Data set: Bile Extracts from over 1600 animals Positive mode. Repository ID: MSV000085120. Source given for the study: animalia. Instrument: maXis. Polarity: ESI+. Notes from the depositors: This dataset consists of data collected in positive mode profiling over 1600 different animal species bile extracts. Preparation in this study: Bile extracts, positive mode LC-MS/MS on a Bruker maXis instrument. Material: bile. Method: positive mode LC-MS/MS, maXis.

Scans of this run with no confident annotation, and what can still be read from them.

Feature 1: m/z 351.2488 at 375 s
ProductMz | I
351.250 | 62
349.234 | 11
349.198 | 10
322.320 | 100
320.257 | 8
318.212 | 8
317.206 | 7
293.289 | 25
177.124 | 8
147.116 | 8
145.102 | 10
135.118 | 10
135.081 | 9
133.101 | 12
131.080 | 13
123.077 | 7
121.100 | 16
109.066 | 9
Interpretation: Low-mass fragments fit 135.118 C10H15+, 133.101 C10H13+, 131.080 C5H11N2O2+, 109.066 C7H9O+. No confident formula. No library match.

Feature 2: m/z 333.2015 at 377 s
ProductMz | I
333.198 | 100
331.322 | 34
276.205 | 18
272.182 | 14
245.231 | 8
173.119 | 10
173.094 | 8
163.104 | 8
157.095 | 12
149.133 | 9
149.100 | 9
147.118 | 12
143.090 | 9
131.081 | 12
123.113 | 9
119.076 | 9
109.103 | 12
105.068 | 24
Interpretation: Low-mass fragments fit 149.133 C11H17+, 109.103 C8H13+. No confident formula. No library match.

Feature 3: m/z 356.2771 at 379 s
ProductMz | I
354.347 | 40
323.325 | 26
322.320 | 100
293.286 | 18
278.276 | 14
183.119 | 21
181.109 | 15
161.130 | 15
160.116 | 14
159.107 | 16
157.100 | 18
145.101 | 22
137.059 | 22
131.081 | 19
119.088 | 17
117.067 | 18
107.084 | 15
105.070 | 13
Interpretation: Ion formula probably C20H38NO4+. This scan alone may not settle the call. Much of the strong signal is not assigned to this ion.

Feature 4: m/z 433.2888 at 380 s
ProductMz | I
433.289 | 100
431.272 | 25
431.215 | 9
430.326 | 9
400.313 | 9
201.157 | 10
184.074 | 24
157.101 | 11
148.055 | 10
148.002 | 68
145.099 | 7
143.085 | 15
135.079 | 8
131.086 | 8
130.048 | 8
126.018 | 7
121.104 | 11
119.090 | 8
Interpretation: Low-mass fragments fit 157.101 C12H13+, 143.085 C11H11+, 131.086 C10H11+. No confident formula. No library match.

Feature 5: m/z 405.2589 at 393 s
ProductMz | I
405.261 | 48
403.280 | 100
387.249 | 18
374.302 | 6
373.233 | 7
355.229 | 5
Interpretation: Losses from the precursor: H2O to 387.249. Ion formula probably C22H38NaO5+.

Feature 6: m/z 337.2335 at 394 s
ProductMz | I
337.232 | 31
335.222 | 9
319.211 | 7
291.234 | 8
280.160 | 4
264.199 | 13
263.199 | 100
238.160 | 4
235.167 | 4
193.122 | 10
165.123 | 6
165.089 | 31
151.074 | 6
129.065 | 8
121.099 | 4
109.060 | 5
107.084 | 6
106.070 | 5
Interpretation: Ion formula probably C20H33O4+. This scan alone may not settle the call. Confidence 0.72.

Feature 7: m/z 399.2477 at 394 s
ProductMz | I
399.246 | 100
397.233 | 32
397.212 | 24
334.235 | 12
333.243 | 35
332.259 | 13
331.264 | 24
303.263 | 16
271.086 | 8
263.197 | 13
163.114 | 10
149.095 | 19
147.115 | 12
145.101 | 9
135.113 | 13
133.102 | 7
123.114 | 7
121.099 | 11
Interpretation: Ion formula probably C23H36NaO4+. This scan alone may not settle the call. Confidence 0.77.

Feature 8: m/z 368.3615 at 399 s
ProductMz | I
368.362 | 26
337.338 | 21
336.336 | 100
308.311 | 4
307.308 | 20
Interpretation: Losses from the precursor: CH4O to 336.336. Formula candidates: C22H46N3O+ (51% of fragment height). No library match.

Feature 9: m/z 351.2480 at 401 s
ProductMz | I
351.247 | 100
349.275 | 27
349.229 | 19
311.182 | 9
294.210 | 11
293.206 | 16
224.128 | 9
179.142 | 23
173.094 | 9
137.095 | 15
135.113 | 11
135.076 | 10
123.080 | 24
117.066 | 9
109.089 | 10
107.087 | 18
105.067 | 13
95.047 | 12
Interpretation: Ion formula probably C19H36NaO4+. Another ion of the same compound would help confirm this. Confidence 0.87.

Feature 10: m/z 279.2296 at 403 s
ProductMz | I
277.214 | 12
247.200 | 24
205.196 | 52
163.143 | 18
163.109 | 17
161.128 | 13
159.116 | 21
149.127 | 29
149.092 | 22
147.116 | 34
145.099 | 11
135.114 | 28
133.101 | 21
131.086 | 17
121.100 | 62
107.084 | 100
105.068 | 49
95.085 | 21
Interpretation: Ion formula probably C18H31O2+. Much of the strong signal is not assigned to this ion.

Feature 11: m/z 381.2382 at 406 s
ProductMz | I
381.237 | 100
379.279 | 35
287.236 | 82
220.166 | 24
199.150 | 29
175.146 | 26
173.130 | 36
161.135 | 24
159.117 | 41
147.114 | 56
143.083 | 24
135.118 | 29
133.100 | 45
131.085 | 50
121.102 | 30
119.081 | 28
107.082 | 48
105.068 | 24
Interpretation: Low-mass fragments fit 159.117 C12H15+, 135.118 C10H15+, 121.102 C9H13+. No confident formula. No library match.

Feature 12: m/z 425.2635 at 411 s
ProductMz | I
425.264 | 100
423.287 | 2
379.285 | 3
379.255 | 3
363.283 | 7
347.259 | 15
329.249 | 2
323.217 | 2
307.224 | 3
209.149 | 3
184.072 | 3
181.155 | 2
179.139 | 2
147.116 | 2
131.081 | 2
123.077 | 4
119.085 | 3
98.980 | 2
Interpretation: Ion formula probably C25H38NaO4+. Another ion of the same compound would help confirm this. Confidence 0.88.

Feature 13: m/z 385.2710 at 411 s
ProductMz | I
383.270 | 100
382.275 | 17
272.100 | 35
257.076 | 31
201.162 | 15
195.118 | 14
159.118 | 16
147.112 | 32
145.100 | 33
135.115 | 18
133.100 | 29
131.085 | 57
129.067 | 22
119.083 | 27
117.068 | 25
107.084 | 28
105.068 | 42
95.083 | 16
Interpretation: Ion formula probably C23H38NaO3+. This spectrum alone may not be enough to confirm it. Confidence 0.59.

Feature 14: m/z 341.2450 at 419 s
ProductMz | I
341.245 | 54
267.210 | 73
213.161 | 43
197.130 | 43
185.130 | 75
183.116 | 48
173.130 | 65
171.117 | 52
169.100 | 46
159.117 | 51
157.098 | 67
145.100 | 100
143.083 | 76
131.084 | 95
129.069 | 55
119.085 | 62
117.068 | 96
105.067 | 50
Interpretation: Low-mass fragments fit 171.117 C13H15+, 159.117 C12H15+. No confident formula. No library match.

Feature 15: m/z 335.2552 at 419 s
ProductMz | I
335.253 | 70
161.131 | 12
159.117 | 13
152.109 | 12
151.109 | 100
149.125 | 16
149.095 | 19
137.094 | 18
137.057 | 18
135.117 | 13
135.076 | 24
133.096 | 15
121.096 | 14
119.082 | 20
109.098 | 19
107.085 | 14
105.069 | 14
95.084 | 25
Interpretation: Low-mass fragments fit 159.117 C12H15+, 135.117 C10H15+, 133.096 C5H13N2O2+, 121.096 C4H13N2O2+. No confident formula. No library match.

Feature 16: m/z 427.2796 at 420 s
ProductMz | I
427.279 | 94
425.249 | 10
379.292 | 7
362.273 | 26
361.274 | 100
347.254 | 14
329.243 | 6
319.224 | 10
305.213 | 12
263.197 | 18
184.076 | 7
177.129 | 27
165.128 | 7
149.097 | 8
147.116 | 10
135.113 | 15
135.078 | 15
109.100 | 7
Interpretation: Tentatively the lipid MG 22:5 (C25H40O4, [M+Na]+). Another ion of the same compound would help confirm this. Confidence 0.64.

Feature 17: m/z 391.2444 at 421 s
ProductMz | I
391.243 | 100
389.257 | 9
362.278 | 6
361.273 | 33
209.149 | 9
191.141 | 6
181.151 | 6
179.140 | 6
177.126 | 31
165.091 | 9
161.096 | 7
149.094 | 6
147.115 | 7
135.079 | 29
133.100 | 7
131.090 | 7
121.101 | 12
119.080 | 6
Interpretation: Low-mass fragments fit 119.080 C4H11N2O2+. No confident formula. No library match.

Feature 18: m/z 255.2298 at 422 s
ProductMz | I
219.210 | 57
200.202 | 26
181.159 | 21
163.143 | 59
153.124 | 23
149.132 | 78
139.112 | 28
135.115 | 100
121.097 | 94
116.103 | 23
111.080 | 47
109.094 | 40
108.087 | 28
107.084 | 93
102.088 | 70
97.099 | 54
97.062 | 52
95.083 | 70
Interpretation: Losses from the precursor: 2 H2O to 219.210. Ion formula C16H31O2+; adduct and structure open. This scan alone may not settle the call. Much of the strong signal is not assigned to this ion.

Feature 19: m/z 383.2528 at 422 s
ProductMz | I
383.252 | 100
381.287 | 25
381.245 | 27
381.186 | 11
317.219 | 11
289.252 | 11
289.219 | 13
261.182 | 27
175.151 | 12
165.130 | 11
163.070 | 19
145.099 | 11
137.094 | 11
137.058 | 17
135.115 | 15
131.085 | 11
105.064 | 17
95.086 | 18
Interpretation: Low-mass fragments fit 105.064 C3H9N2O2+, 95.086 C7H11+. No confident formula. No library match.

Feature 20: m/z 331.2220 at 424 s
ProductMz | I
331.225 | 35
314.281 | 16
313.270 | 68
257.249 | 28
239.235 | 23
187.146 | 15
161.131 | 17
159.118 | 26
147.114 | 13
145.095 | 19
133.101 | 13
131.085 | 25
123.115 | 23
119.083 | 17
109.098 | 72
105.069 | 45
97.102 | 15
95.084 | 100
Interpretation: C19H32NaO3+; most likely C19H32O3 as [M+Na]+. No structure assigned. Likely class: Fatty Acyls. Another ion of the same compound would help confirm this. Confidence 0.77.

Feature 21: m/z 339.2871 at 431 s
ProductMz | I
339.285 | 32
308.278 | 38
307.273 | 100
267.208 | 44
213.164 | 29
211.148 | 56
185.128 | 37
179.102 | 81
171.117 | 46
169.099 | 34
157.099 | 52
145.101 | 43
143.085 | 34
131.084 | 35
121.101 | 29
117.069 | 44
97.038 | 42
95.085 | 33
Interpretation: Ion formula C21H39O3+; adduct and structure open. This scan alone may not settle the call. Much of the strong signal is not assigned to this ion.

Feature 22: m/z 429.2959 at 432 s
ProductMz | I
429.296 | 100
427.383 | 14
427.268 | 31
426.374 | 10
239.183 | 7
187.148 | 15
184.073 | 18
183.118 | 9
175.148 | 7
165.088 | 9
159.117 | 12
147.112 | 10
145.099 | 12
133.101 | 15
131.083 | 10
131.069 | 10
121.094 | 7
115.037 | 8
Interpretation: Low-mass fragments fit 159.117 C12H15+, 133.101 C10H13+. No confident formula. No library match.

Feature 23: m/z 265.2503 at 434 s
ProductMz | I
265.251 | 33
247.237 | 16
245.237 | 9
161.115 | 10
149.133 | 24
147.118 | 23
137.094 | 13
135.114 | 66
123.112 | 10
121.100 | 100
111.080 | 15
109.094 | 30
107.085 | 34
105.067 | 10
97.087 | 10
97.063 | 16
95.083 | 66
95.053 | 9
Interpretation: Ion formula probably C18H33O+.

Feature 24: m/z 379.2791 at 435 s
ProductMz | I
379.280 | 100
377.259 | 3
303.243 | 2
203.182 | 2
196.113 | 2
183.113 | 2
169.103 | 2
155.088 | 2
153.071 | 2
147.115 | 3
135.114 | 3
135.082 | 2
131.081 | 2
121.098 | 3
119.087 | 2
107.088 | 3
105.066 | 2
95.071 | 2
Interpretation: Ion formula C21H40NaO4+; adduct and structure open. Another ion of the same compound would help confirm this.

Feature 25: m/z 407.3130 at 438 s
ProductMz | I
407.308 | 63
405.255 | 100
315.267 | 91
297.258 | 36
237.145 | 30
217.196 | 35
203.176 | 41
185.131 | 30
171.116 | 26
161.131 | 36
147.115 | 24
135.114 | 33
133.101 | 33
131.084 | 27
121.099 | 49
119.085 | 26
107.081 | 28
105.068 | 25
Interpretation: Low-mass fragments fit 133.101 C10H13+. No confident formula. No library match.
